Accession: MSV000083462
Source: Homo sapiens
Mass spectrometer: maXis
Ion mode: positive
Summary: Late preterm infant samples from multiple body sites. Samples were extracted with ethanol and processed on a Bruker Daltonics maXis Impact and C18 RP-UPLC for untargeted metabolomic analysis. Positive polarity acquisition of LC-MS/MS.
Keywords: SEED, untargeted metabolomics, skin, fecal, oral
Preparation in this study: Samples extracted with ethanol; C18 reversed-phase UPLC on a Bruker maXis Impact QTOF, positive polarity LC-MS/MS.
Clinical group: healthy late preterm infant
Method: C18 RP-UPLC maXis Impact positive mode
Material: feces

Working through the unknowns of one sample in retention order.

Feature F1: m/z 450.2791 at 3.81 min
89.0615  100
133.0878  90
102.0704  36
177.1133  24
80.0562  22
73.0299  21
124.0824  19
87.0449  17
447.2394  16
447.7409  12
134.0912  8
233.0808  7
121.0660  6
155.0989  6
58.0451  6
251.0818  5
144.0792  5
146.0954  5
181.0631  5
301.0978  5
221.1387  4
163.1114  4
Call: Low-mass fragments fit 89.0615 C4H9O2+, 87.0449 C4H7O2+, 73.0299 C3H5O2+.

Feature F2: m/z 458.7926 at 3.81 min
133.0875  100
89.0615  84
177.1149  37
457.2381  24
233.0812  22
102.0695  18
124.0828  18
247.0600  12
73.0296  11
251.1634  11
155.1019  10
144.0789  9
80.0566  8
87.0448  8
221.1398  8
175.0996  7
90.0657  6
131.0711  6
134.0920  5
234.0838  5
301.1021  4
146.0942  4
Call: Low-mass fragments fit 89.0615 C4H9O2+, 87.0448 C4H7O2+, 73.0296 C3H5O2+.

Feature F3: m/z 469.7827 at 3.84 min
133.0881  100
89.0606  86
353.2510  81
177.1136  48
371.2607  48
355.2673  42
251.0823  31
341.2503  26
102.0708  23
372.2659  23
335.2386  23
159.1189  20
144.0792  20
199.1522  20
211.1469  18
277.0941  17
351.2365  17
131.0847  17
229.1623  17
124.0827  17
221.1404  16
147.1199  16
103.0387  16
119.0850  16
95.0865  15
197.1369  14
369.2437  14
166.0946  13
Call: Low-mass fragments fit 103.0387 C4H7O3+, 95.0865 C7H11+, 89.0606 C4H9O2+.

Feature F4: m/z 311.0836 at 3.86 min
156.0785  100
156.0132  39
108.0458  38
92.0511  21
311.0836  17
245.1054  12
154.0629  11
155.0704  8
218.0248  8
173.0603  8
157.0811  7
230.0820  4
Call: [M+H]+ of C12H14N4O4S, probably Sulfadimethoxine, COc1cc(NS(=O)(=O)c2ccc(N)cc2)nc(OC)n1. Class: Benzene and substituted derivatives. (p = 0.79).
Peak formulas, by exact mass: m/z 311.0836 C12H15N4O4S+ (precursor) | m/z 245.1054 C12H13N4O2+ | m/z 218.0248 C6H8N3O4S+ from *S(=O)(=O)Nc1cc(OC)nc(OC)n1 | m/z 156.0785 C6H10N3O2+ from *Nc1cc(OC)nc(OC)n1 | m/z 156.0132 C6H6NO2S+ from *S(=O)(=O)c1ccc(N)cc1 | m/z 155.0704 C8H11O3+ | m/z 154.0629 C6H8N3O2+ from *Nc1cc(OC)nc(OC)n1 | m/z 108.0458 C6H6NO+ | m/z 92.0511 C6H6N+ from *c1ccc(N)cc1
Candidates for C12H14N4O4S [M+H]+, with the chance of each: Sulfadimethoxine, COc1cc(NS(=O)(=O)c2ccc(N)cc2)nc(OC)n1, p=79% | sulphamoprine, COc1cc(OC)nc(NS(=O)(=O)c2ccc(N)cc2)n1, p=9% | Sulfadoxine, COc1ncnc(NS(=O)(=O)c2ccc(N)cc2)c1OC, p=5% | something else, p=7%

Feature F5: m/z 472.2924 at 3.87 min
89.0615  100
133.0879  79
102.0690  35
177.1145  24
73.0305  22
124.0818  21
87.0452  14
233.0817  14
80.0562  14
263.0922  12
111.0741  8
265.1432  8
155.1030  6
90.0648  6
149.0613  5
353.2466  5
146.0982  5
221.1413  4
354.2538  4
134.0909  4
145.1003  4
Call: Ion formula probably C24H42NO8+. A better scan would help confirm this. (p = 0.78).
Peak formulas, by exact mass: m/z 354.2538 C16H36NO7+ | m/z 265.1432 C15H21O4+ | m/z 233.0817 C13H13O4+ | m/z 221.1413 C10H21O5+ | m/z 177.1145 C8H17O4+ | m/z 149.0613 C9H9O2+ | m/z 146.0982 C10H12N+ | m/z 133.0879 C6H13O3+ | m/z 89.0615 C4H9O2+ | m/z 87.0452 C4H7O2+ | m/z 73.0305 C3H5O2+

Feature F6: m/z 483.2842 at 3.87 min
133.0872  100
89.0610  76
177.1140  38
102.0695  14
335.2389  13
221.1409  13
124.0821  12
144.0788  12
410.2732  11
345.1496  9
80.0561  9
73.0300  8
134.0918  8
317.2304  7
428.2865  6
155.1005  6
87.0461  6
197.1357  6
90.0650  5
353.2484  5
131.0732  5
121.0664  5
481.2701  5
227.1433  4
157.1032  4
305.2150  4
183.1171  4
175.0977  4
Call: Low-mass fragments fit 89.0610 C4H9O2+, 87.0461 C4H7O2+, 73.0300 C3H5O2+.

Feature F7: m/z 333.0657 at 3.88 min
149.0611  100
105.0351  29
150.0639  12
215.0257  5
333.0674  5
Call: [M+Na]+ of C12H14N4O4S, probably Sulfadimethoxine, COc1cc(NS(=O)(=O)c2ccc(N)cc2)nc(OC)n1. Class: Benzene and substituted derivatives. Another ion of the same compound would help confirm this. (p = 0.74).
Peak formulas, by exact mass: m/z 333.0674 C12H14N4NaO4S+ (precursor) | m/z 149.0611 C9H9O2+ | m/z 105.0351 C7H5O+

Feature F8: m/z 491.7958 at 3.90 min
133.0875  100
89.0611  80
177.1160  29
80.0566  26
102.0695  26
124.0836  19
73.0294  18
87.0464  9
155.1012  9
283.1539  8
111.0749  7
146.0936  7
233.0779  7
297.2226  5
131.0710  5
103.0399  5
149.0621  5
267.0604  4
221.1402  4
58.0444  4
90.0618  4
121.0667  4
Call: Low-mass fragments fit 89.0611 C4H9O2+, 73.0294 C3H5O2+.
